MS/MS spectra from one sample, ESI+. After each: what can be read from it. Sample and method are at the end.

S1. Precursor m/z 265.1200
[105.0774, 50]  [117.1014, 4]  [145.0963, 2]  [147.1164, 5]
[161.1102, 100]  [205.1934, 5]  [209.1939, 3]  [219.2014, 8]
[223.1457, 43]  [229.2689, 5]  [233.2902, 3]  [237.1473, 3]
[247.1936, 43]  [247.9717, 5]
Tentative composition C16H18NaO2+. This ion alone may not settle the call. Much of the strong signal is not assigned to this ion. It comes off at 11.8 min.

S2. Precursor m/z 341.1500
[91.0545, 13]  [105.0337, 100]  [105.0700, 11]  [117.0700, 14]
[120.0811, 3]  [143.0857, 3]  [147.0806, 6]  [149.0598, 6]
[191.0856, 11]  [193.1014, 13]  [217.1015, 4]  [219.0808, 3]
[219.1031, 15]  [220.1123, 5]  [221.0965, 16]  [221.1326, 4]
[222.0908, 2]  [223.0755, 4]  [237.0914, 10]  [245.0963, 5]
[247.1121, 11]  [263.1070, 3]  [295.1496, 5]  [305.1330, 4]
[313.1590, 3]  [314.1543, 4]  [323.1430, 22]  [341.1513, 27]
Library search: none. No confident formula. Low-mass fragments fit 117.0700 C9H9+, 105.0700 C8H9+, 91.0545 C7H7+. It comes off at 11.8 min.

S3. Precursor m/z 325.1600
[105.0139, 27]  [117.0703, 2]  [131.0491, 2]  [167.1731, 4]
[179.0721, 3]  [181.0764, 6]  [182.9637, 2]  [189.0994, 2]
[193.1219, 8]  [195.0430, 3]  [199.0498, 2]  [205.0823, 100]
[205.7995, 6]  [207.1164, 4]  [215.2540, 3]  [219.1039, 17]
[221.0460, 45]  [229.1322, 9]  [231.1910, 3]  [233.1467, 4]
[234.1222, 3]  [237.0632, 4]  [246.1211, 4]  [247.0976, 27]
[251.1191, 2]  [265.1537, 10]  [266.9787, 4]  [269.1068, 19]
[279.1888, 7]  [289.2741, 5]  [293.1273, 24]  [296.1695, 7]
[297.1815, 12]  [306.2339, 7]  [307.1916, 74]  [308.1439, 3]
Ion formula C24H21O+; adduct and structure open. A better scan would help confirm this. Much of the strong signal is not assigned to this ion. It comes off at 11.9 min.

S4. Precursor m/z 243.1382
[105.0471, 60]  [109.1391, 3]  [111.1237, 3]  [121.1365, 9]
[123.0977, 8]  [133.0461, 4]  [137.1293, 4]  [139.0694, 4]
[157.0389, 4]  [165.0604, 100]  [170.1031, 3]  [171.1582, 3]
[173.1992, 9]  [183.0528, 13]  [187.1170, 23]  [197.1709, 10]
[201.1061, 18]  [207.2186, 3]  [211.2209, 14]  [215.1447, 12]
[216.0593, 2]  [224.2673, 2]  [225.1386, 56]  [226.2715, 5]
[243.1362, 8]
Ion formula C16H19O2+; adduct and structure open. A better scan would help confirm this. Much of the strong signal is not assigned to this ion. It comes off at 11.9 min.

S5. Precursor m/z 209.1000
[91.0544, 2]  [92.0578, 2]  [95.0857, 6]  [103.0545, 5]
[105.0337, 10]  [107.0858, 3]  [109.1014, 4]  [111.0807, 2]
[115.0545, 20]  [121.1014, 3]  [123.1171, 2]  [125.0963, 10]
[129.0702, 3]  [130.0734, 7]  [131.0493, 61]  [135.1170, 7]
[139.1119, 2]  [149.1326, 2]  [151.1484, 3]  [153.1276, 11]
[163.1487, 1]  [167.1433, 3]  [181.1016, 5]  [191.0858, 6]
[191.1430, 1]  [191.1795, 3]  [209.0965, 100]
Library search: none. Tentative formulas, best first: C12H17OS+, score 0.46. Low-mass fragments fit 135.1170 C10H15+, 125.0963 C8H13O+, 121.1014 C9H13+, 109.1014 C8H13+, 107.0858 C8H11+, 103.0545 C8H7+, 95.0857 C7H11+. It comes off at 11.9 min.

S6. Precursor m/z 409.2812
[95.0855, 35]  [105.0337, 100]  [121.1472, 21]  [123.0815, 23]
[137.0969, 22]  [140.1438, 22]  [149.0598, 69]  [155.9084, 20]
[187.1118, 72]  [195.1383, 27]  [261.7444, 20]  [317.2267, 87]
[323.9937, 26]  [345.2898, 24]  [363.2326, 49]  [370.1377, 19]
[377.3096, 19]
Tentative composition C21H37N4O4+. This ion alone may not settle the call. (p = 0.51). It comes off at 12.1 min.
Fragment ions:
  195.1383: C12H19O2+
  187.1118: C13H15O+
  149.0598: C9H9O2+
  140.1438: C9H18N+
  137.0969: C9H13O+
  123.0815: C8H11O+
  105.0337: C7H5O+
  95.0855: C7H11+

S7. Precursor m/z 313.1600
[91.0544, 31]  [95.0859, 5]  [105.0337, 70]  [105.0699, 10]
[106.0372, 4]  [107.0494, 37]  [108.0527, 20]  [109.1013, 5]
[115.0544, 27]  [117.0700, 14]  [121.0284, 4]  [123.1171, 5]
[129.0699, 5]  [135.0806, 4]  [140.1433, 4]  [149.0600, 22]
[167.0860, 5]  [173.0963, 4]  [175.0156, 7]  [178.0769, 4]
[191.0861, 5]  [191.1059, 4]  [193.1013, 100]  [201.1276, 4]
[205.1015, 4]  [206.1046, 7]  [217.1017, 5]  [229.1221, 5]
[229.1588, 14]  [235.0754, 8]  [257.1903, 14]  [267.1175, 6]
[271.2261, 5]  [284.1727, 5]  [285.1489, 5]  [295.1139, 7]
C23H21O+; most likely C23H20O as [M+H]+. No structure assigned. (p = 0.84). It comes off at 12.1 min.
Fragment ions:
  267.1175: C21H15+ loss of C2H6O
  217.1017: C17H13+ loss of C6H8O
  193.1013: C15H13+
  191.0861: C15H11+
  167.0860: C13H11+
  135.0806: C9H11O+
  129.0699: C10H9+
  117.0700: C9H9+
  115.0544: C9H7+
  109.1013: C8H13+
  107.0494: C7H7O+
  105.0699: C8H9+
  105.0337: C7H5O+
  95.0859: C7H11+
  91.0544: C7H7+

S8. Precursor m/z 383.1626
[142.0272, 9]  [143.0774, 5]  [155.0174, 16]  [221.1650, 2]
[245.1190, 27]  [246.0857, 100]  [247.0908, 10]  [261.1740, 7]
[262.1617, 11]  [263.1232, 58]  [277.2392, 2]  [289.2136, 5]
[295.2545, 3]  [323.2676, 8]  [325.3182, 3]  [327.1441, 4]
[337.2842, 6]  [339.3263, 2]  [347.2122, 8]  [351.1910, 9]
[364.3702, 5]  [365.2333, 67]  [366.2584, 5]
Ion formula C24H24NaO3+; adduct and structure open. A better scan would help confirm this. Much of the strong signal is not assigned to this ion. It comes off at 12.1 min.

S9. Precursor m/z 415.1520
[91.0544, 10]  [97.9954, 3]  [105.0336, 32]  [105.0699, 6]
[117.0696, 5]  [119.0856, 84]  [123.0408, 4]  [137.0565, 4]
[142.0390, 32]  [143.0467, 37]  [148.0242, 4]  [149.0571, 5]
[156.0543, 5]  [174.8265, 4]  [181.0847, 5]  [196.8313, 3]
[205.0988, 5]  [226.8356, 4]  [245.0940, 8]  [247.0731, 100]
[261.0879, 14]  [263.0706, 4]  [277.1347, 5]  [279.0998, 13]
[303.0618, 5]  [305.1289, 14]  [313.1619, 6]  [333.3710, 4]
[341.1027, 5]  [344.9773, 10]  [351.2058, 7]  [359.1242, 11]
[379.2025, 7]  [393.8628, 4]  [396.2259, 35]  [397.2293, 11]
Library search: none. Tentative formulas, best first: C19H28O8P+, score 0.58; C24H24NaO5+, score 0.41. The first would be C19H27O8P as [M+H]+. Assuming C19H28O8P+: main product ions: 359.1242 C16H24O7P+, 305.1289 C17H22O3P+, 303.0618 C12H16O7P+, 279.0998 C11H20O6P+, 261.0879 C11H18O5P+, 247.0731 C10H16O5P+, 245.0940 C11H18O4P+, 205.0988 C9H18O3P+, 143.0467 C3H12O4P+, 119.0856 C9H11+, 117.0696 C9H9+, 105.0699 C8H9+, 105.0336 C7H5O+, 91.0544 C7H7+. It comes off at 12.3 min.

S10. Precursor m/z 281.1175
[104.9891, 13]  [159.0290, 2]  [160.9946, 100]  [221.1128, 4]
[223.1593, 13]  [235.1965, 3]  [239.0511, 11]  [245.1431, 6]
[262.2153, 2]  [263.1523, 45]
Ion formula C18H17O3+; adduct and structure open. A better scan would help confirm this. Much of the strong signal is not assigned to this ion. It comes off at 12.3 min.

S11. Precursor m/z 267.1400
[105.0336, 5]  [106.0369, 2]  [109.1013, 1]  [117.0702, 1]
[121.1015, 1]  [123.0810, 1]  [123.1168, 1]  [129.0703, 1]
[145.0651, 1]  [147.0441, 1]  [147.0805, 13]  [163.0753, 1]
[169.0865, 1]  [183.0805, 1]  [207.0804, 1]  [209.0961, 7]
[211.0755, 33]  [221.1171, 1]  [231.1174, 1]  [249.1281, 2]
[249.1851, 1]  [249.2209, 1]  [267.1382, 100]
Tentative composition C18H19O2+. (p = 0.69). It comes off at 12.4 min.
Fragment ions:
  267.1382: C18H19O2+ precursor
  249.1281: C18H17O+ loss of H2O
  211.0755: C14H11O2+ loss of C4H8
  209.0961: C15H13O+ loss of C3H6O
  147.0805: C10H11O+
  147.0441: C9H7O2+
  117.0702: C9H9+
  105.0336: C7H5O+

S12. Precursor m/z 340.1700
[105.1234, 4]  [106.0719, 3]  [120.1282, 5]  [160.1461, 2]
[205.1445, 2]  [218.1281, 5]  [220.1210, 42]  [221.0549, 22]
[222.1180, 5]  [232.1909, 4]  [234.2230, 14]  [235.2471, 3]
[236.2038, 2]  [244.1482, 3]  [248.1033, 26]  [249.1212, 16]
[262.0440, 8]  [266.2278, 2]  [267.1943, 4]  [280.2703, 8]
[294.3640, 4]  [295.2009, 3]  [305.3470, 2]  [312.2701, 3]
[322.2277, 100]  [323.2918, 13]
Ion formula C24H22NO+; adduct and structure open. A better scan would help confirm this. It comes off at 12.4 min.

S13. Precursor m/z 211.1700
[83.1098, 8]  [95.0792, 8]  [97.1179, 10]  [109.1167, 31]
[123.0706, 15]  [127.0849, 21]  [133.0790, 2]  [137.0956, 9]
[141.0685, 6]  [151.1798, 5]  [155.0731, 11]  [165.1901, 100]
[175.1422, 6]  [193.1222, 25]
Ion formula C13H23O2+; adduct and structure open. A better scan would help confirm this. Much of the strong signal is not assigned to this ion. It comes off at 12.5 min.

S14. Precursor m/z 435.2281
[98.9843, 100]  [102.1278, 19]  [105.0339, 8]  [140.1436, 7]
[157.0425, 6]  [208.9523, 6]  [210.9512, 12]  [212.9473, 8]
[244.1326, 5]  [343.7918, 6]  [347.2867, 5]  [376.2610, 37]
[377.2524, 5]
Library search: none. No confident formula. Low-mass fragments fit 140.1436 C9H18N+, 102.1278 C6H16N+. It comes off at 12.6 min.

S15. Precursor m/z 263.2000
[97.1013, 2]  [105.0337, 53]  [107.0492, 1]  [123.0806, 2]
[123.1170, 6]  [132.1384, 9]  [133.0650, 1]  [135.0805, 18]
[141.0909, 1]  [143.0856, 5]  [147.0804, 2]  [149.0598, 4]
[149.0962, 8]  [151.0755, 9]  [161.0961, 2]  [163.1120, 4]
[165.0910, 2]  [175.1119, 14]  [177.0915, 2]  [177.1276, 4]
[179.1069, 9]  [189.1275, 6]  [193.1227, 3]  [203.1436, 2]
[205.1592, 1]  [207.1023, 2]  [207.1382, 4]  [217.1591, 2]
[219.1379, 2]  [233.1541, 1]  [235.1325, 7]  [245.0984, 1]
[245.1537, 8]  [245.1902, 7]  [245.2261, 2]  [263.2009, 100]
Tentative composition C17H27O2+. (p = 0.89). It comes off at 12.6 min.
Fragment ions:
  263.2009: C17H27O2+ precursor
  245.1902: C17H25O+ loss of H2O
  207.1382: C13H19O2+ loss of C4H8
  203.1436: C14H19O+ loss of C3H8O
  193.1227: C12H17O2+ loss of C5H10
  189.1275: C13H17O+ loss of C4H10O
  179.1069: C11H15O2+ loss of C6H12
  177.1276: C12H17O+ loss of C5H10O
  175.1119: C12H15O+ loss of C5H12O
  165.0910: C10H13O2+ loss of C7H14
  163.1120: C11H15O+
  151.0755: C9H11O2+
  149.0962: C10H13O+
  149.0598: C9H9O2+
  143.0856: C11H11+
  135.0805: C9H11O+
  123.1170: C9H15+
  105.0337: C7H5O+

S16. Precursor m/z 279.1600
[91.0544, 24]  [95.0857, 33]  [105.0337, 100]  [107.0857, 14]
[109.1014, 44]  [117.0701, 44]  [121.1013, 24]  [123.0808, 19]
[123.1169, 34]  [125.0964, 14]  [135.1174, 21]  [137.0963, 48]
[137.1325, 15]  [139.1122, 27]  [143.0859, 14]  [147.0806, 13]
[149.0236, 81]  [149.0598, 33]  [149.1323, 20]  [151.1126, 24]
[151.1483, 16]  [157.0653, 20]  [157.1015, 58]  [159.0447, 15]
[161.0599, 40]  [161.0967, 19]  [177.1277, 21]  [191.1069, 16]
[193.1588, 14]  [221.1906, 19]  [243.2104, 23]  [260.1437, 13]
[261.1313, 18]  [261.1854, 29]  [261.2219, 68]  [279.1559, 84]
Tentative composition C16H23O4+. (p = 0.68). It comes off at 12.6 min.
Fragment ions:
  193.1588: C13H21O+ loss of C3H2O3
  191.1069: C12H15O2+ loss of C4H8O2
  177.1277: C12H17O+
  161.0967: C11H13O+
  161.0599: C10H9O2+
  157.1015: C12H13+
  151.1483: C11H19+
  151.1126: C10H15O+
  149.1323: C11H17+
  149.0598: C9H9O2+
  149.0236: C8H5O3+
  147.0806: C10H11O+
  143.0859: C11H11+
  139.1122: C9H15O+
  137.1325: C10H17+
  137.0963: C9H13O+
  135.1174: C10H15+
  125.0964: C8H13O+
  123.1169: C9H15+
  123.0808: C8H11O+
  121.1013: C9H13+
  117.0701: C9H9+
  109.1014: C8H13+
  107.0857: C8H11+
  105.0337: C7H5O+
  95.0857: C7H11+
  91.0544: C7H7+

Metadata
Source: Homo sapiens
Acquired on: LTQ Orbitrap Velos
Preparation in this study: MPLEx chloroform/methanol extraction of cells; lipid (organic) phase dried and analysed by reversed-phase LC-MS/MS on LTQ Orbitrap Velos, positive mode, HSS T3 column.
Run details: material: primary human airway epithelial cells; time: 36 h; treatment: mock infection; extract: MPLEx chloroform/methanol, lipid phase; method: lipidomics, positive mode, LC-MS/MS, LTQ Orbitrap Velos
Study: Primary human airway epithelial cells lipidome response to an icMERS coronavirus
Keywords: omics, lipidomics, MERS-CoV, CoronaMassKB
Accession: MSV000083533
